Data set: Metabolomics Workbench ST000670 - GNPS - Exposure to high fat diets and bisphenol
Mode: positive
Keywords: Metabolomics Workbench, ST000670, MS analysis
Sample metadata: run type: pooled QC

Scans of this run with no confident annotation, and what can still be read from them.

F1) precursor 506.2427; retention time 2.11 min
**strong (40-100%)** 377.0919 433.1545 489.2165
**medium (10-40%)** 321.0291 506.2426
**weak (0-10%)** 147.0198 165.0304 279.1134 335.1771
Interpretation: Likely formula C23H38O7P2 ([M+NH4]+, ion C23H42NO7P2+).
Candidates for C23H38O7P2 [M+NH4]+, with the chance of each: CC(C)(C)c1cc(C(C)(C)C)c(OP2OCC3(CO2)COP(=O)(O)OC3)c(C(C)(C)C)c1 (in silico), p=18%; not listed, p=82%
Peak formulas, by exact mass: 506.2426 = C23H42NO7P2+ precursor; 489.2165 = C23H39O7P2+ (loss of NH3); 433.1545 = C19H31O7P2+ (loss of C4H11N); 377.0919 = C15H23O7P2+ (loss of C8H19N); 321.0291 = C11H15O7P2+ (loss of C12H27N); 147.0198 = C5H8O3P+

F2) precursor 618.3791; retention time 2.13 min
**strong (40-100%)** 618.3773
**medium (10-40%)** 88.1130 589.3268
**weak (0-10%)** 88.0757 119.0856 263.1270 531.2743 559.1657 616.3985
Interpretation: Low-mass fragments fit 119.0856 C9H11+, 88.1130 C5H14N+. Formula: undetermined. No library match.

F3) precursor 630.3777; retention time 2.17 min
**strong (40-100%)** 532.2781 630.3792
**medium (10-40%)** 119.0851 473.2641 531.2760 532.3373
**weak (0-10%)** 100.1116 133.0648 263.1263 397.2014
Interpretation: Low-mass fragments fit 119.0851 C9H11+, 100.1116 C6H14N+. Formula candidates: C32H57NO9P+ 0.35. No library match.

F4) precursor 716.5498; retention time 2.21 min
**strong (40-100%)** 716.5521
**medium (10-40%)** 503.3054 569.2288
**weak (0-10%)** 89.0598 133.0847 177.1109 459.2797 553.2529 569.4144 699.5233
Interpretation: Tentative composition C36H78NO12+. This scan alone may not settle the call.

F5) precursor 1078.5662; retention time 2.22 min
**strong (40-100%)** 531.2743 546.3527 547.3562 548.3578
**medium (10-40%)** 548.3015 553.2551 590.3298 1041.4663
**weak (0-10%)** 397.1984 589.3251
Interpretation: Tentative composition C66H80NO12+. This ion alone may not settle the call. Some main peaks are unassigned, so the spectrum may be mixed.

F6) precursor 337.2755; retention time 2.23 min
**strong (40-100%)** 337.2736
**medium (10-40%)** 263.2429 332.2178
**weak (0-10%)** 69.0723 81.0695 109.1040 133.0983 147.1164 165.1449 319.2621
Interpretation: Tentative composition C21H37O3+. This scan alone may not settle the call.

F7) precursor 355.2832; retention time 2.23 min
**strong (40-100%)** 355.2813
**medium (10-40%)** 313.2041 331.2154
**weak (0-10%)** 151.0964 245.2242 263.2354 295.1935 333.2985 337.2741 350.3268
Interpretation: Tentative composition C19H40NaO4+. This ion alone may not settle the call.

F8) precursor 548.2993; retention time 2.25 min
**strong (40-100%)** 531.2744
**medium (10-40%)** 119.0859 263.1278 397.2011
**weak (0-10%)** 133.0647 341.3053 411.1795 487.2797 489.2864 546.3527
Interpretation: Likely formula C33H38O6 ([M+NH4]+, ion C33H42NO6+).
Peak formulas, by exact mass: 531.2744 = C33H39O6+ (loss of NH3); 411.1795 = C24H27O6+ (loss of C9H15N); 397.2011 = C24H29O5+ (loss of C9H13NO); 263.1278 = C15H19O4+; 133.0647 = C9H9O+; 119.0859 = C9H11+

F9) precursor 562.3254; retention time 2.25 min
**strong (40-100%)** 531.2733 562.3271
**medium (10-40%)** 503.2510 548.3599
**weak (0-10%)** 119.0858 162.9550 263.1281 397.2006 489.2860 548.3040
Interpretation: Mass differences fit C3H9N to 503.2510. Low-mass fragments fit 119.0858 C9H11+. Formula: undetermined. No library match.

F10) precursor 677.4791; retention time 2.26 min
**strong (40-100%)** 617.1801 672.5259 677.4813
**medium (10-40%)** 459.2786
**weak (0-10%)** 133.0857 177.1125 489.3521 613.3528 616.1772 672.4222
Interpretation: Tentative composition C34H70NaO11+. This ion alone may not settle the call.

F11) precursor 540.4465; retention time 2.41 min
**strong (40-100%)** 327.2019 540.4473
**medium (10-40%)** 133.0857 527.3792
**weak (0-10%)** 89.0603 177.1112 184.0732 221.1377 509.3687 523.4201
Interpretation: Likely formula C28H58O8 ([M+NH4]+, ion C28H62NO8+).
Candidates for C28H58O8 [M+NH4]+, with the chance of each: CCCCCCCCCCCCCCOCCOCCOCCOCCOCCOCCOCCO, p=26%; CCCCCCCCCCCCC(C)OCCOCCOCCOCCOCCOCCOCCO (in silico), p=6%; not listed, p=68%
Peak formulas, by exact mass: 540.4473 = C28H62NO8+ precursor; 523.4201 = C28H59O8+ (loss of NH3); 327.2019 = C14H31O8+

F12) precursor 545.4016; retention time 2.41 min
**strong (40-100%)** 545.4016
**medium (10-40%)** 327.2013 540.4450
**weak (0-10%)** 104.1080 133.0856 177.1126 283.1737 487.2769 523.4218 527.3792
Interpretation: Tentative composition C28H58NaO8+. This ion alone may not settle the call.

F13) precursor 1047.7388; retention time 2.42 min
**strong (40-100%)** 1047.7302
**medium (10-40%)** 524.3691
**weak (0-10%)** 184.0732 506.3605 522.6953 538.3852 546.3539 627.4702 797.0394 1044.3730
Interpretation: The ion is C52H109N2O14P2+.

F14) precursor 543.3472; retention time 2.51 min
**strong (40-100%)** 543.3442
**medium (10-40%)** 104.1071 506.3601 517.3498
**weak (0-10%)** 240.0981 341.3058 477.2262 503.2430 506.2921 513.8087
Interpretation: Low-mass fragments fit 104.1071 C5H14NO+. Commonly read as 104.1071 (choline), though other structures fit. Formula: undetermined. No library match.

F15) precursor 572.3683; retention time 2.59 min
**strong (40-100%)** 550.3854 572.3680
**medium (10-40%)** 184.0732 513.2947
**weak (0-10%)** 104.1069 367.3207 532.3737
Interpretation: The ion is C28H56NNaO7P+.
Peak formulas, by exact mass: 572.3680 = C28H56NNaO7P+ precursor; 513.2947 = C25H47NaO7P+ (loss of C3H9N); 104.1069 = C5H14NO+

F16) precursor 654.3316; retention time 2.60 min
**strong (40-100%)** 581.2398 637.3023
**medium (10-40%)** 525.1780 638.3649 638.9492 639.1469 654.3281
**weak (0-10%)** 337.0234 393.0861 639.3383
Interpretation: Tentatively CC(C)(C)c1ccc(OP2(=O)OCC3(CO2)COP(=O)(Oc2ccc(C(C)(C)C)cc2C(C)(C)C)OC3)c(C(C)(C)C)c1 (C33H50O8P2, [M+NH4]+).
Candidates for C33H50O8P2 [M+NH4]+, with the chance of each: CC(C)(C)c1ccc(OP2(=O)OCC3(CO2)COP(=O)(Oc2ccc(C(C)(C)C)cc2C(C)(C)C)OC3)c(C(C)(C)C)c1, p=61%; not listed, p=39%
Peak formulas, by exact mass: 654.3281 = C33H54NO8P2+ precursor; 637.3023 = C33H51O8P2+ (loss of NH3); 581.2398 = C29H43O8P2+ (loss of C4H11N); 525.1780 = C25H35O8P2+ (loss of C8H19N); 393.0861 = C15H23O8P2+; 337.0234 = C11H15O8P2+

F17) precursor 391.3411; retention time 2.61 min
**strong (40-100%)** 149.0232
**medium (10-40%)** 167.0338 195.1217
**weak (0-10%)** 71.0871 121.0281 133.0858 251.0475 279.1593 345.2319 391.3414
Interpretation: Tentative composition C22H47O5+. This scan alone may not settle the call.

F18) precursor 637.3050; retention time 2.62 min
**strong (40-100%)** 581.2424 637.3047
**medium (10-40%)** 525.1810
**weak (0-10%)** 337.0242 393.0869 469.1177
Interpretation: Tentative composition C33H51O8P2+. This ion alone may not settle the call.
Peak formulas, by exact mass: 637.3047 = C33H51O8P2+ precursor; 581.2424 = C29H43O8P2+ (loss of C4H8); 525.1810 = C25H35O8P2+ (loss of C8H16); 469.1177 = C21H27O8P2+ (loss of C12H24); 393.0869 = C15H23O8P2+

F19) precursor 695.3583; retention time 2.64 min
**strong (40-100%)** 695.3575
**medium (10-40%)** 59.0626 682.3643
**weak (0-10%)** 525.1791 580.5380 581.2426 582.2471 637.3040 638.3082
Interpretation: Tentative composition C35H57N2O8P2+. This ion alone may not settle the call.

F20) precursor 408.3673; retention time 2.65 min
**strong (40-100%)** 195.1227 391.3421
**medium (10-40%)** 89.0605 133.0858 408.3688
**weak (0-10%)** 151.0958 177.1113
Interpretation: Tentatively 2-[2-[2-(2-tetradecoxyethoxy)ethoxy]ethoxy]ethanol, CCCCCCCCCCCCCCOCCOCCOCCOCCO or a related isomer (C22H46O5, [M+NH4]+). Likely class: Organooxygen compounds.
Candidates for C22H46O5 [M+NH4]+, with the chance of each: 2-[2-[2-(2-tetradecoxyethoxy)ethoxy]ethoxy]ethanol, CCCCCCCCCCCCCCOCCOCCOCCOCCO, p=51%; not listed, p=49%
Peak formulas, by exact mass: 408.3688 = C22H50NO5+ precursor; 391.3421 = C22H47O5+ (loss of NH3); 195.1227 = C8H19O5+

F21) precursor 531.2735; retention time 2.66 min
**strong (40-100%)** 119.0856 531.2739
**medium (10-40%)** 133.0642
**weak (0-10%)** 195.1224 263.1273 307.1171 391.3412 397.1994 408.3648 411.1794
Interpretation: Low-mass fragments fit 119.0856 C9H11+. Formula candidates: C26H44O9P+ 0.48; C33H39O6+ 0.29; C25H43N2O8S+ 0.10. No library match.

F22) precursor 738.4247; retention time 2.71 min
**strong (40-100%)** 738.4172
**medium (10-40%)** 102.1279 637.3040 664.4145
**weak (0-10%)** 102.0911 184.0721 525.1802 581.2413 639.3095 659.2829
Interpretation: Low-mass fragments fit 102.1279 C6H16N+. Formula candidates: C35H64NO15+ 0.11. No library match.

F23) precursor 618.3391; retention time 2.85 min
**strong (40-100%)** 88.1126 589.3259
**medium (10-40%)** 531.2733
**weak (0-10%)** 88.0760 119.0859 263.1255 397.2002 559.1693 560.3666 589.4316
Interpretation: Low-mass fragments fit 119.0859 C9H11+, 88.1126 C5H14N+, 88.0760 C4H10NO+. Formula: undetermined. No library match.

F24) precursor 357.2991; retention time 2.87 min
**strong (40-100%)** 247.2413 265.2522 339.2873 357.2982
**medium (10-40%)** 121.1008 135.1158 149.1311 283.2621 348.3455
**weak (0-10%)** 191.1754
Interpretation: The ion is C21H41O4+. Likely class: Glycerolipids. This scan alone may not settle the call.
Peak formulas, by exact mass: 357.2982 = C21H41O4+ precursor; 283.2621 = C18H35O2+ (loss of C3H6O2); 265.2522 = C18H33O+ (loss of C3H8O3); 247.2413 = C18H31+ (loss of C3H10O4); 121.1008 = C9H13+

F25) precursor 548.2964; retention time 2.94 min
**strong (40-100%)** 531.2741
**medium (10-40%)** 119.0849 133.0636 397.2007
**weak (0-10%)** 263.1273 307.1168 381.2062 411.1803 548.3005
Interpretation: Likely formula C33H38O6 ([M+NH4]+, ion C33H42NO6+).
Peak formulas, by exact mass: 548.3005 = C33H42NO6+ precursor; 531.2741 = C33H39O6+ (loss of NH3); 411.1803 = C24H27O6+ (loss of C9H15N); 397.2007 = C24H29O5+ (loss of C9H13NO); 263.1273 = C15H19O4+; 119.0849 = C9H11+

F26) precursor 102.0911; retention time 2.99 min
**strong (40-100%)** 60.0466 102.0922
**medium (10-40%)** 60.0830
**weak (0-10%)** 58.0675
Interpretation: Tentative composition C5H12NO+.

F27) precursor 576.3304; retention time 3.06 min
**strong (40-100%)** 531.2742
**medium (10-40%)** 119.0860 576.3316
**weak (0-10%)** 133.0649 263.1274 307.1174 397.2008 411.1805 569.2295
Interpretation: Mass differences fit C2H7N to 531.2742. Low-mass fragments fit 119.0860 C9H11+. Formula candidates: C28H51NO9P+ 0.33. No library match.

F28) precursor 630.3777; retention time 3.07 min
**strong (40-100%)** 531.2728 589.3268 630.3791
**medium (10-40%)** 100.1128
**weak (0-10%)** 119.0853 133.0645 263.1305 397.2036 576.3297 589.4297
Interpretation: Low-mass fragments fit 119.0853 C9H11+, 100.1128 C6H14N+. Formula: undetermined. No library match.

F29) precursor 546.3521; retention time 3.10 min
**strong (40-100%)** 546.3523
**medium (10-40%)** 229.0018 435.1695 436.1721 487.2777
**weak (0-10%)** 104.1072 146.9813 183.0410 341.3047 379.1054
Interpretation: Tentatively the lipid LPC 18:0 or its isomer PC O-18:0 (C26H54NO7P, [M+Na]+).

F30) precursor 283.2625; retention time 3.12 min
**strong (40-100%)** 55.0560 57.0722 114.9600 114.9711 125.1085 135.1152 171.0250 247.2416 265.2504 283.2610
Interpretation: Mass differences fit 2 H2O to 247.2416. Formula: undetermined. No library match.
